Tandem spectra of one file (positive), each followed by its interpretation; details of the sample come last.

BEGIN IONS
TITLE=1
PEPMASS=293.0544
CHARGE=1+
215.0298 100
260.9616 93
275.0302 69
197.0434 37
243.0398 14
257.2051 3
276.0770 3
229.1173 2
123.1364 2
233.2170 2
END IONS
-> Reads as inorganic or metal-containing ion. A better scan would help confirm this. Estimated probability 0.78. Retention 141 s.

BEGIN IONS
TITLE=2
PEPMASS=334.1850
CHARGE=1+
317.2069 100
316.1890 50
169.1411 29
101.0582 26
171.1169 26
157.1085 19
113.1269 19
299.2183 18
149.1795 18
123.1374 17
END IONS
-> Ion formula C15H28NO7+; adduct and structure open. A better scan would help confirm this. Much of the strong signal is not assigned to this ion. Retention 143 s.

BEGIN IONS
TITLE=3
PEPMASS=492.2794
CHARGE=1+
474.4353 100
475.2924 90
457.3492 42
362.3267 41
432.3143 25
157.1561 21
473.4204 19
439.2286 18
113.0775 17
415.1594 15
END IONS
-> Ion formula C23H42NO10+; adduct and structure open. A better scan would help confirm this. Retention 148 s.

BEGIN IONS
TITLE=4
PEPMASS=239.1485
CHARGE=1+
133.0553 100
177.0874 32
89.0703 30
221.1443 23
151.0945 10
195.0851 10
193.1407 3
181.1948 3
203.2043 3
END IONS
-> Ion formula C10H23O6+; adduct and structure open. A better scan would help confirm this. Much of the strong signal is not assigned to this ion. Retention 150 s.

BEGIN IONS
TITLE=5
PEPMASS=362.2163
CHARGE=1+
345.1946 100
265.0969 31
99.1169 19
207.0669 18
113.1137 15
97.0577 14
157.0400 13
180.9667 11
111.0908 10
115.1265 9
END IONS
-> Ion formula C17H32NO7+; adduct and structure open. A better scan would help confirm this. Retention 153 s.

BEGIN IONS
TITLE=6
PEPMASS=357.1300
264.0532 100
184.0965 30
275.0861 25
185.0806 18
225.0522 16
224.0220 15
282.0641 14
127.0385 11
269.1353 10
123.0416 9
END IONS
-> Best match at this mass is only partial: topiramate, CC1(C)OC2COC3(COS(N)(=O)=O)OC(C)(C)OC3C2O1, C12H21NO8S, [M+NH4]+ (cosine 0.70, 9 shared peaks). No formula scored well. Small ions: 127.0385 C6H7O3+. Retention 158 s.

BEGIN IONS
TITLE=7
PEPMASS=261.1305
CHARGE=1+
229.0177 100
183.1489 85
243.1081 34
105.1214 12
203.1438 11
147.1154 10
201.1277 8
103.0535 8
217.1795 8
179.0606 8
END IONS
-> Ion formula C10H22NaO6+; adduct and structure open. Another ion of the same compound would help confirm this. Retention 161 s.

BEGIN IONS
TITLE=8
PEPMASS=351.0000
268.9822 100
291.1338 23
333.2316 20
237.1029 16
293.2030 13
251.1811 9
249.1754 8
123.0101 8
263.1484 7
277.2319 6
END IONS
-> Reads as salt cluster ion (C8H12O8Na5+). A better scan would help confirm this. Estimated probability 0.86. Retention 162 s.

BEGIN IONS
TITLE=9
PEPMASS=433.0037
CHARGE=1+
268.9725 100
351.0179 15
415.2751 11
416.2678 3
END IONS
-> Reads as inorganic or metal-containing ion. A better scan would help confirm this. Estimated probability 0.75. Retention 162 s.

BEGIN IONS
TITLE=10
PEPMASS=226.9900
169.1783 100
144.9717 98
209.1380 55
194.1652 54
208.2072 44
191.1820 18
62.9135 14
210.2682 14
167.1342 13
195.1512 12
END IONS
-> Reads as inorganic or metal-containing ion. A better scan would help confirm this. Estimated probability 0.73. Retention 166 s.

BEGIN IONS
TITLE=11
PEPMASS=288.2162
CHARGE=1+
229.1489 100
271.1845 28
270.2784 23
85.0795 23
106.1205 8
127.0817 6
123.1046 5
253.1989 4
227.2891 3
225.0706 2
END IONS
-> Tentative composition C15H30NO4+. A better scan would help confirm this. Retention 177 s.

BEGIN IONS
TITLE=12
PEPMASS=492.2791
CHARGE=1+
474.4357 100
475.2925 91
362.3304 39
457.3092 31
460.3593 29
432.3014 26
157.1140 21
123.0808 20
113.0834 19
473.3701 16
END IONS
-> Ion formula C23H42NO10+; adduct and structure open. A better scan would help confirm this. Retention 181 s.

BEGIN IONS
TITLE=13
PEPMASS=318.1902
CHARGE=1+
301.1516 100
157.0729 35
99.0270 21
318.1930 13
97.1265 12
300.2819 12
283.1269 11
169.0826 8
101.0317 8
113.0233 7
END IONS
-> Ion formula C15H28NO6+; adduct and structure open. A better scan would help confirm this. Retention 184 s.

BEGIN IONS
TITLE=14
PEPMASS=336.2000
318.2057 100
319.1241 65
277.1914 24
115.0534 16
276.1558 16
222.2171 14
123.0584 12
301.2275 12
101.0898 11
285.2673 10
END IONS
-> Tentative composition C15H30NO7+. Another ion of the same compound would help confirm this. Retention 184 s.

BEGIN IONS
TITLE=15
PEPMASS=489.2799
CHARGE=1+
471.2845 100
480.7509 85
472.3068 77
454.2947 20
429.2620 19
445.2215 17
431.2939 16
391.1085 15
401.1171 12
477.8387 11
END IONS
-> Tentative composition C26H42NaO7+. A better scan would help confirm this. Retention 189 s.

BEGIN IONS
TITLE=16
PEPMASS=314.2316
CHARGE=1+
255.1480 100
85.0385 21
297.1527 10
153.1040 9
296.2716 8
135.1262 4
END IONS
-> Tentative composition C17H32NO4+. A better scan would help confirm this. Retention 191 s.

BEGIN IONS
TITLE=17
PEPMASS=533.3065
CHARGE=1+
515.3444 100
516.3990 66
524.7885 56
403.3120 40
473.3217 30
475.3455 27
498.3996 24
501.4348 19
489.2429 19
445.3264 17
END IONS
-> Tentative composition C28H46NaO8+. A better scan would help confirm this. Retention 193 s.

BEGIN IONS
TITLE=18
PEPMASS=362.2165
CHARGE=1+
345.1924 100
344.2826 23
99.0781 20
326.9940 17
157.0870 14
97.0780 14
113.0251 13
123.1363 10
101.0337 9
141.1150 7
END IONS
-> Ion formula C17H32NO7+; adduct and structure open. A better scan would help confirm this. Retention 195 s.

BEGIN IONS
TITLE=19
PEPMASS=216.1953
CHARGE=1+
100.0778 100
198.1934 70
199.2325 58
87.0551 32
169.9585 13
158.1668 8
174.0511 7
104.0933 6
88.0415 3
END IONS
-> Ion formula C12H26NO2+; adduct and structure open. A better scan would help confirm this. Retention 200 s.

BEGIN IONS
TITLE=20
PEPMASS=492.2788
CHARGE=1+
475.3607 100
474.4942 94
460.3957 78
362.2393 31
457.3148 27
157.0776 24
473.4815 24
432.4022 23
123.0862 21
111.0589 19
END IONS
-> Ion formula C23H42NO10+; adduct and structure open. A better scan would help confirm this. Much of the strong signal is not assigned to this ion. Retention 201 s.

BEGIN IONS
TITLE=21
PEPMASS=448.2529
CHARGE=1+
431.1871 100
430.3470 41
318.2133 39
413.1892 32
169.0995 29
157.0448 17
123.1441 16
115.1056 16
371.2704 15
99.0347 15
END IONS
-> Tentative composition C21H38NO9+. A better scan would help confirm this. Much of the strong signal is not assigned to this ion. Retention 203 s.

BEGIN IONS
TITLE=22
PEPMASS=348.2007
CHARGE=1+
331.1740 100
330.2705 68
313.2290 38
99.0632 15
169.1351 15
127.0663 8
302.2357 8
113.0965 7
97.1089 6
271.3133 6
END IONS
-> Tentative composition C16H30NO7+. A better scan would help confirm this. Retention 205 s.

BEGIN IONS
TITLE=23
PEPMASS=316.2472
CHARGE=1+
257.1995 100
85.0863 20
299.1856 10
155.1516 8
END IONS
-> Tentative composition C17H34NO4+. A better scan would help confirm this. Retention 207 s.

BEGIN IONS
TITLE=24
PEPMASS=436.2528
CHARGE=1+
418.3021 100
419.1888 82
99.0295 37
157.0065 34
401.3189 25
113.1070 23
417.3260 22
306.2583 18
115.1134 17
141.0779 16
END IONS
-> Tentative composition C20H38NO9+. A better scan would help confirm this. Retention 214 s.

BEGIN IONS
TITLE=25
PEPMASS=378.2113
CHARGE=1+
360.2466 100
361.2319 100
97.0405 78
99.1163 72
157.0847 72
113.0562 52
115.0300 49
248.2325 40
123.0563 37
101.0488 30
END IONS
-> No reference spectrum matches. No formula scored well. Small ions: 99.1163 C7H15+. Retention 215 s.

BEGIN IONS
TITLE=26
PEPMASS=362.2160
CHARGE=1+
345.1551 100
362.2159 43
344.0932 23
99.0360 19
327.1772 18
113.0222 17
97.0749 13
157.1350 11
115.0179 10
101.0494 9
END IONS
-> Ion formula C17H32NO7+; adduct and structure open. A better scan would help confirm this. Retention 219 s.

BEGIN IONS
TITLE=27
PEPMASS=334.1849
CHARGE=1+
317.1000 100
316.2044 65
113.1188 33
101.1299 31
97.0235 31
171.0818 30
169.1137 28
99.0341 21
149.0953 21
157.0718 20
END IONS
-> Ion formula C15H28NO7+; adduct and structure open. A better scan would help confirm this. Retention 220 s.

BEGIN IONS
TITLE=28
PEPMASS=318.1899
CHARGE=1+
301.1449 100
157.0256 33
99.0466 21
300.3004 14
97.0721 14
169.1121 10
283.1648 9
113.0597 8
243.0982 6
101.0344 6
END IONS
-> Ion formula C15H28NO6+; adduct and structure open. A better scan would help confirm this. Much of the strong signal is not assigned to this ion. Retention 220 s.

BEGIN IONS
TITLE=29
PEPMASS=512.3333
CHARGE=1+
184.0730 100 C5H15NO4P+
104.1067 39 C5H14NO+
512.3334 35 C24H51NO8P+ precursor
494.3234 12 C24H49NO7P+ (H2O lost)
258.1097 2
END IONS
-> A weak lead: LPC 16:0;O, C24H50NO8P, [M+H]+. Estimated probability 0.99. Retention 222 s.

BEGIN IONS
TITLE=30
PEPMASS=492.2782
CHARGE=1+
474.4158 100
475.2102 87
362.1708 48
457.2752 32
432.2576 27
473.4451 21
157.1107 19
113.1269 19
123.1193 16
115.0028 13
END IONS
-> Ion formula C23H42NO10+; adduct and structure open. A better scan would help confirm this. Retention 231 s.

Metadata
Sample origin: Homo sapiens
Mass spectrometer: LTQ Velos ETD
Method: LC-MS/MS lipidomics positive mode
Material: blood plasma
Clinical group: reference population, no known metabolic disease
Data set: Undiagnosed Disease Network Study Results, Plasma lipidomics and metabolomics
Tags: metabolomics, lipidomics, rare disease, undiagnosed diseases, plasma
